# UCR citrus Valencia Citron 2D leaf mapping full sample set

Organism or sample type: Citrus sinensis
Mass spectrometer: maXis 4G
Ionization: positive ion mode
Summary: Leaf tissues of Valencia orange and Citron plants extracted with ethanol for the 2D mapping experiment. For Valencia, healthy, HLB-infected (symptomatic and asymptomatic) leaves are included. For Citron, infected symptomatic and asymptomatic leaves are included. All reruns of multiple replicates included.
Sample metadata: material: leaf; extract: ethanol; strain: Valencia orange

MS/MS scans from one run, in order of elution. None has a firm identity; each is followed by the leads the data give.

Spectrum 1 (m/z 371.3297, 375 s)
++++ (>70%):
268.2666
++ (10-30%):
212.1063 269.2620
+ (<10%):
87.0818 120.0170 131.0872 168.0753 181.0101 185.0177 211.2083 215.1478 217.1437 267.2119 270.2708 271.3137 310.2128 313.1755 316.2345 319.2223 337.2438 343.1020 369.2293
Best ion formula, uncertain: C21H43N2O3+. This scan alone may not settle the call.

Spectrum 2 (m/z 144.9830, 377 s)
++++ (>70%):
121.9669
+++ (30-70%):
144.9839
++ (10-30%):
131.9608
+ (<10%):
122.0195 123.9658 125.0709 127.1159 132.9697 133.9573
Reads as inorganic or metal-containing ion.

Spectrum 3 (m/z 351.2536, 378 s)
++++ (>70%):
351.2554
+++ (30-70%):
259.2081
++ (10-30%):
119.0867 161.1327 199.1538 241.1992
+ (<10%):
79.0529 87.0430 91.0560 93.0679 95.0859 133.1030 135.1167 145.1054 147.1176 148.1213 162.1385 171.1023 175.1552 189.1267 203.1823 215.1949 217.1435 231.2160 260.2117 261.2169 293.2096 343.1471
Ion C21H35O4+, likely [M+H]+ of C21H34O4; structure open.

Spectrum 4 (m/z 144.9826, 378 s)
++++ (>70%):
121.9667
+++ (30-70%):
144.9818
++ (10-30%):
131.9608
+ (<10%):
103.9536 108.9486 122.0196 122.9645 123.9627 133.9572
Reads as inorganic or metal-containing ion.

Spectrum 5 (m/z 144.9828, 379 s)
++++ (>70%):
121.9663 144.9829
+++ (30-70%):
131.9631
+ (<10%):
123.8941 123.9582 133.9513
Best ion formula, uncertain: C5H2N2NaS+. This scan alone may not settle the call. Much of the strong signal is not assigned to this ion.

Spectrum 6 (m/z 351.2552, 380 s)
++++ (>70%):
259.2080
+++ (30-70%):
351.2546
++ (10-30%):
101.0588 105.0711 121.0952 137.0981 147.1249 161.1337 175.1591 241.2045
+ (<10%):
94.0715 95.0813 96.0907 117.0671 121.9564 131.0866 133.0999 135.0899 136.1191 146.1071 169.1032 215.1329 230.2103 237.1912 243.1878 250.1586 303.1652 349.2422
Best ion formula, uncertain: C21H35O4+.

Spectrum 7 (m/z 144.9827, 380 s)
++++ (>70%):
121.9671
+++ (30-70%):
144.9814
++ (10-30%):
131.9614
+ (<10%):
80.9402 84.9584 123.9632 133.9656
Reads as inorganic or metal-containing ion.

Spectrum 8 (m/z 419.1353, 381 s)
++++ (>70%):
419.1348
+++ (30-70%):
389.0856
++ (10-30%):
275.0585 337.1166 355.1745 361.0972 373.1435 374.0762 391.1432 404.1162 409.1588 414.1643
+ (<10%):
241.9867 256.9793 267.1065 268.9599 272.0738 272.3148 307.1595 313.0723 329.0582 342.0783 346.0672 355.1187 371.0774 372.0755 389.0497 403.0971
Neutral losses: CO to 391.1432, CH2O2 + H2O to 355.1187. Ion C21H23O9+, likely [M+H]+ of C21H22O9; structure open.

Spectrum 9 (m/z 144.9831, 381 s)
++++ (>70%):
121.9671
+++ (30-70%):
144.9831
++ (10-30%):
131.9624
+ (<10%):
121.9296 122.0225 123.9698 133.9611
Reads as inorganic or metal-containing ion.

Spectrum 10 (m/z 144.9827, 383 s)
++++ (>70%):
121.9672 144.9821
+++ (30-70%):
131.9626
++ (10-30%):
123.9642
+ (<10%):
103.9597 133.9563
Reads as inorganic or metal-containing ion.

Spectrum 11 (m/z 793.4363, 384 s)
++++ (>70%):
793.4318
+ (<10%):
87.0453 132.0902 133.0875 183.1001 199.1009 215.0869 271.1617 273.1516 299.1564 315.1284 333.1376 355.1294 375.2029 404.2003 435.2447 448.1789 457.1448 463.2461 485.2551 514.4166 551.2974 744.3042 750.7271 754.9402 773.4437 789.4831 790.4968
Unknown.

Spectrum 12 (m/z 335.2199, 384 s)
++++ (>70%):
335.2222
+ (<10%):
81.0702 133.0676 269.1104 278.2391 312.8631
Best ion formula, uncertain: C18H32NaO4+.

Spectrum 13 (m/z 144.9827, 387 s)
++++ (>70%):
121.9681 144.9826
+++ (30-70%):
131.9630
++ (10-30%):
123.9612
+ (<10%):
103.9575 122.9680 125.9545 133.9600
Reads as inorganic or metal-containing ion.

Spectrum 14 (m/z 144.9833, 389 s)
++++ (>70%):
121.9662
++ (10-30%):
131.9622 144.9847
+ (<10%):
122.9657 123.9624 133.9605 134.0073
Best ion formula, uncertain: C5H2N2NaS+. This scan alone may not settle the call. Much of the strong signal is not assigned to this ion.

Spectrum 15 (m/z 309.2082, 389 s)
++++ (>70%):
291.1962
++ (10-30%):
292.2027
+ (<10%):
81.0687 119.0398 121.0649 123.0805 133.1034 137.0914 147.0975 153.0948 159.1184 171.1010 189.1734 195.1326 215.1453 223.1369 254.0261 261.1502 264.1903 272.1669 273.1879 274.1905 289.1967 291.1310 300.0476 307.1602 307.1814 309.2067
Best ion formula, uncertain: C18H29O4+.

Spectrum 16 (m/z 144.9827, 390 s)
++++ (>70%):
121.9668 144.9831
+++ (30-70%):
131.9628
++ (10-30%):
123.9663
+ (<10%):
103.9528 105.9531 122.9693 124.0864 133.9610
Reads as inorganic or metal-containing ion.

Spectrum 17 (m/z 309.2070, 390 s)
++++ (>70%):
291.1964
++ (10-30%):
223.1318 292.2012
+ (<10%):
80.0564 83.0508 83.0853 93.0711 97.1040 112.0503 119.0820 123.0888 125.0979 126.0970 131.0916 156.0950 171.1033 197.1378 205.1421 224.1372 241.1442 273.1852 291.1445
Neutral losses: H2O to 291.1964. Ion C18H29O4+, likely [M+H]+ of C18H28O4; structure open.

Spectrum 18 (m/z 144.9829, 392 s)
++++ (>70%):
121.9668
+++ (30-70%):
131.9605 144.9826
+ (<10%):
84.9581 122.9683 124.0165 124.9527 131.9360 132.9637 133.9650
Reads as inorganic or metal-containing ion.

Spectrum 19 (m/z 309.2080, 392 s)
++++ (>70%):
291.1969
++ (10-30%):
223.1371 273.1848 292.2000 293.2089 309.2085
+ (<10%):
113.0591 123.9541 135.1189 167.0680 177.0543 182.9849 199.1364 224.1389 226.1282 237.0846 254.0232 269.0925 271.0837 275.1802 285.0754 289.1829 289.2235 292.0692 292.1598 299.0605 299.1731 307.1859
Neutral losses: H2O to 291.1969. Best ion formula, uncertain: C18H29O4+.
